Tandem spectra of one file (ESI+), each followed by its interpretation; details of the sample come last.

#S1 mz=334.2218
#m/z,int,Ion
81.0683,5,C6H9+
91.0534,6,C7H7+
93.0677,10,
95.0847,20,C7H11+
105.0706,11,C8H9+
119.0856,100,C9H11+
120.0884,12,
121.1011,20,C9H13+
135.0778,22,
143.0830,6,
145.1015,19,C11H13+
157.0988,15,
159.1171,31,C12H15+
160.1153,5,
161.1450,9,
165.1236,6,
169.1002,9,C13H13+
171.1134,5,
183.1189,8,
185.1349,8,
195.1158,30,
197.1353,5,
209.1293,7,
210.1346,6,C8H20NO5+
213.1306,10,
253.2020,6,
263.1788,5,
263.2249,6,
Result: Best ion formula, uncertain: C16H32NO6+. This spectrum alone may not be enough to confirm it. Elutes at 869 s.

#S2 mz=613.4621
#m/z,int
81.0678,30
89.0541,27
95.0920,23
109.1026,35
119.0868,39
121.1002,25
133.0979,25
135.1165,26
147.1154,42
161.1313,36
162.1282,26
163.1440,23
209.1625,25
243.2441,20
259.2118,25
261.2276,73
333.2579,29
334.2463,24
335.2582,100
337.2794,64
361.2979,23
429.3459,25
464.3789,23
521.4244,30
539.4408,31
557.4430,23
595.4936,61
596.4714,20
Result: Best ion formula, uncertain: C35H65O8+. This scan alone may not settle the call. Elutes at 1410 s.

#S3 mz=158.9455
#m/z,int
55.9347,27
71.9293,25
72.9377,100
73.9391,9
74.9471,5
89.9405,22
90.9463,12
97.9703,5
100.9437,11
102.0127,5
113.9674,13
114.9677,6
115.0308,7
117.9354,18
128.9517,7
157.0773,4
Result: Reads as inorganic or metal-containing ion. Elutes at 1666 s.

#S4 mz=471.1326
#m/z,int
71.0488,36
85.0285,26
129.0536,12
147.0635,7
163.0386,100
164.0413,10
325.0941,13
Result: Reads as metal adduct ion. Elutes at 338 s.

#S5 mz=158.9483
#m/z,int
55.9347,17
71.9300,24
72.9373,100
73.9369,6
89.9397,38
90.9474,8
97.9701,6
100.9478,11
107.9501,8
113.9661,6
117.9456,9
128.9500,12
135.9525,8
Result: Reads as inorganic or metal-containing ion. Elutes at 1663 s.

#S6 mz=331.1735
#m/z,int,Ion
91.0549,5,C7H7+
93.0686,6,C7H9+
105.0729,5,
117.0699,7,C9H9+
119.0858,100,C9H11+
120.0882,8,
121.0652,7,C8H9O+
135.0822,12,C9H11O+
137.1320,7,C10H17+
145.0945,5,
159.1120,5,
171.1228,4,
173.0953,6,C12H13O+
175.1086,10,
177.0877,6,
177.1460,4,
Result: Likely formula C16H26O7 ([M+H]+, ion C16H27O7+). Elutes at 730 s.

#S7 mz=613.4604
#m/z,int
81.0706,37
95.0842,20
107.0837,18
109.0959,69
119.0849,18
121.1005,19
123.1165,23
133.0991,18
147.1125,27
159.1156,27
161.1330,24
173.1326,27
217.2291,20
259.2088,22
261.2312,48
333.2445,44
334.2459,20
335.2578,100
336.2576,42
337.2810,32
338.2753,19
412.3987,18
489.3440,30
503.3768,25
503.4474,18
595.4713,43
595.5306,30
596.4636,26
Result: Best ion formula, uncertain: C35H65O8+. This scan alone may not settle the call. Elutes at 1408 s.

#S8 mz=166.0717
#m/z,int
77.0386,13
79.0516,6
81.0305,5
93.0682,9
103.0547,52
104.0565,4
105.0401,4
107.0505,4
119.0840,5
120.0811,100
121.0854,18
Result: Best ion formula, uncertain: C6H8N5O+. This spectrum alone may not be enough to confirm it. Some main peaks are unassigned, so the spectrum may be mixed. Elutes at 69 s.

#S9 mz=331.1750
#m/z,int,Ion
81.0719,5,
83.0457,6,
91.0512,11,
93.0676,10,
95.0821,7,
105.0709,8,C8H9+
107.0860,5,C8H11+
109.1178,5,
119.0860,100,C9H11+
120.0887,6,
121.1019,12,C9H13+
123.1333,5,
133.1011,9,C10H13+
135.0779,19,
149.0958,6,C10H13O+
151.0872,7,
159.0801,5,C11H11O+
159.1160,10,C12H15+
161.0994,6,
168.9732,5,
169.0999,7,C13H13+
173.1063,8,
173.1657,5,
175.1108,10,C12H15O+
185.1084,5,
187.1126,6,C13H15O+
213.1307,9,
297.2131,5,
Result: Best ion formula, uncertain: C16H27O7+. Elutes at 729 s.

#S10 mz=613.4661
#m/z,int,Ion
67.0545,19,C5H7+
97.1012,28,C7H13+
109.1012,27,C8H13+
121.1042,20,
123.1160,22,C9H15+
147.1244,14,
149.1265,23,
151.1283,20,
165.1323,16,
191.2352,17,
259.2099,47,
261.2191,23,C18H29O+
263.2096,17,
277.2277,19,
285.2683,15,
307.2664,19,C20H35O2+
315.2679,18,C22H35O+
323.2469,25,
333.2395,42,C21H33O3+
335.2587,100,C21H35O3+
336.2656,15,
337.2732,39,C21H37O3+
338.2815,19,
347.2964,14,C23H39O2+
383.2853,14,
558.5846,14,
595.4688,51,
596.4822,20,
Result: Best ion formula, uncertain: C35H65O8+. Elutes at 1407 s.
Ranked candidates for C35H64O8 [M+H]+: Annopentocin A, CCCCCCCCCCCCC(O)C(O)CCC(O)C1CCC(CC(O)CCCCCC(O)CC2=CC(C)OC2=O)O1: 20%; Annomuricin B, CCCCCCCCCCCCC(O)C1CCC(C(O)CCCC(O)C(O)CCCCCC(O)CC2=CC(C)OC2=O)O1: 13%; CCCCCCCCCCCCC(O)C1CCC(C(O)CCCCC(O)CCCCCC(O)CC2=CC(C)(O)OC2=O)O1: 3%; CCCCCCCCCCCCCCC(O)C(O)CCC(O)C1CCC(CCCCCC(O)CC2=CC(C)(O)OC2=O)O1: 3%; other: 61%

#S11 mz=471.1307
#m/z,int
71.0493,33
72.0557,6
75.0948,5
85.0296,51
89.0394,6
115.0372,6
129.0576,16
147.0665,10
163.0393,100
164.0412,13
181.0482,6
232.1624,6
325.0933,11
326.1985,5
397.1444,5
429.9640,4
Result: Reads as metal adduct ion. Elutes at 338 s.

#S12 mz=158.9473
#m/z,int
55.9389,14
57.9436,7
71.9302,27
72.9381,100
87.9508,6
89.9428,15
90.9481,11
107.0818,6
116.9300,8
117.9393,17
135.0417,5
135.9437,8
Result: Reads as inorganic or metal-containing ion. Elutes at 1665 s.

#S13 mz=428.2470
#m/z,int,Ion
95.0485,92,C6H7O+
95.0830,22,
96.0520,17,
113.0961,80,C7H13O+
119.0852,18,C9H11+
123.1163,14,C9H15+
133.1017,21,C10H13+
173.1365,15,
175.1469,53,C13H19+
177.1252,20,C12H17O+
191.1441,78,C13H19O+
192.1466,16,
201.1277,100,C14H17O+
202.1288,22,
209.1568,18,
219.1374,76,C14H19O2+
231.1373,34,C15H19O2+
237.1465,58,
241.1930,19,
251.1680,25,
255.1566,37,
269.1867,19,
297.1797,94,
298.1838,14,
315.1980,47,
333.2086,21,
375.2157,73,
376.2223,21,
Result: Best ion formula, uncertain: C18H38NO10+. This spectrum alone may not be enough to confirm it. Elutes at 795 s.

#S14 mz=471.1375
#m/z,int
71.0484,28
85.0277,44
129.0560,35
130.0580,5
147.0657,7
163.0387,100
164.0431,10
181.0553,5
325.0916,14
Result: Reads as metal adduct ion. Elutes at 288 s.

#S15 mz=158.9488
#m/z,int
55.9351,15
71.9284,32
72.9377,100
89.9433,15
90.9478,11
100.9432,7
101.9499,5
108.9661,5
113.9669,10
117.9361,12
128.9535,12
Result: Reads as inorganic or metal-containing ion. Elutes at 1664 s.

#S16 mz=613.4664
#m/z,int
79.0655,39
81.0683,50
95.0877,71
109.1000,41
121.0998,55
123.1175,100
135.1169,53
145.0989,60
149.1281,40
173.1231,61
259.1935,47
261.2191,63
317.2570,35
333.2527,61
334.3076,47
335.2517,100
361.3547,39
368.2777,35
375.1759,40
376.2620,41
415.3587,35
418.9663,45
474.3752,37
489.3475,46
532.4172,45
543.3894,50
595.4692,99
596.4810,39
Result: Best ion formula, uncertain: C35H65O8+. This scan alone may not settle the call. Elutes at 1407 s.

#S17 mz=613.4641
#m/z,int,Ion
81.0677,32,
95.0853,26,C7H11+
121.1015,44,C9H13+
149.1356,37,
159.1197,19,
163.1506,22,
173.1343,42,C13H17+
177.1606,19,
187.1555,20,
205.2069,23,
241.1962,18,C18H25+
259.2200,17,
261.2199,53,C18H29O+
262.2383,33,
311.2615,21,
321.2255,21,C16H33O6+
333.2336,40,
335.2594,100,C21H35O3+
336.2765,36,
337.2689,46,
338.2675,26,
442.3318,19,
517.3640,18,
529.3709,21,C29H53O8+
595.4606,92,C35H63O7+
Result: Best ion formula, uncertain: C35H65O8+. This scan alone may not settle the call. Elutes at 1409 s.
Ranked candidates for C35H64O8 [M+H]+: Annomuricin B, CCCCCCCCCCCCC(O)C1CCC(C(O)CCCC(O)C(O)CCCCCC(O)CC2=CC(C)OC2=O)O1: 24%; CCCCCCCCCCCCC(O)C1CCC(C(O)CCCCC(O)CCCCCC(O)CC2=CC(C)(O)OC2=O)O1: 4%; CCCCCCCCC(O)C(O)CCC(O)C1CCC(C(O)CCCCCCCCCCC(O)CC2=CC(C)OC2=O)O1: 3%; other: 69%

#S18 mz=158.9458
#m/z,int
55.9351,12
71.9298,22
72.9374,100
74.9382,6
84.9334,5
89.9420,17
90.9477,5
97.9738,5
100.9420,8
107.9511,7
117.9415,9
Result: Reads as inorganic or metal-containing ion. Elutes at 1662 s.

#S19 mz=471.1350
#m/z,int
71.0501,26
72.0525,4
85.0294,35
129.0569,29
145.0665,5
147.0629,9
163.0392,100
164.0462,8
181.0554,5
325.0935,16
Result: Reads as metal adduct ion. Elutes at 339 s.

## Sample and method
Source: Eremophila miniata
MS platform: micrOTOF-Q II
Preparation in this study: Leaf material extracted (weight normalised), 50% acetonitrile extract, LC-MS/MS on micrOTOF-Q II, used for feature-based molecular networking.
Phylogenetic clade: h10
Setting: eremean
Material: leaf extract
Dataset: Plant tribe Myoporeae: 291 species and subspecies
